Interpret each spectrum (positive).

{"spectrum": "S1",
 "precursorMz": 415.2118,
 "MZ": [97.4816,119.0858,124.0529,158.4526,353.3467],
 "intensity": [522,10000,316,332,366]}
Ion formula probably C24H31O6+. Confidence 0.73. Retention time: 22.2 min. Energy setting: 25.
Peak formulas, by exact mass: 119.0858 C9H11+
Structure candidates for C24H30O6 [M+H]+, most likely first: Dimethyldibenzylidene sorbitol, Cc1ccc(C2OC3COC(c4ccc(C)c(C)c4)OC3C(C(O)CO)O2)cc1C, p=25%; CCc1ccc(C2OC3COC(c4ccc(CC)cc4)OC3C(C(O)CO)O2)cc1, p=5%; not listed, p=70%

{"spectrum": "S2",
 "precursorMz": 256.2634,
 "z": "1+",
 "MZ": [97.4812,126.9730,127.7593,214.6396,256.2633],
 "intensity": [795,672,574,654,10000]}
Ion formula probably C16H34NO+. Another ion of the same compound would help confirm this. Retention time: 22.2 min. Energy setting: 25.

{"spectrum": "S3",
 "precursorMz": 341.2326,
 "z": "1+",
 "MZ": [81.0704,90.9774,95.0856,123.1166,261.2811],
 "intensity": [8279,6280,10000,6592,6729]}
Ion formula probably C19H33O5+. The call may need more than this one scan. Confidence 0.75. The spectrum may be mixed. Retention time: 22.2 min. Energy setting: 25.
Peak formulas, by exact mass: 81.0704 C6H9+; 95.0856 C7H11+; 123.1166 C9H15+

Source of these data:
Instrument: Thermo Q Exactive Orbitrap
Run type: pooled QC
Method: positive ion mode
Sample metadata: chromatography: Reversed phase; ACQUITY UPLC CSH C18 (150 x 2.1mm,1.7um); sample source: Renal cancer cells (RCC4) Factor Value[Ion
Title: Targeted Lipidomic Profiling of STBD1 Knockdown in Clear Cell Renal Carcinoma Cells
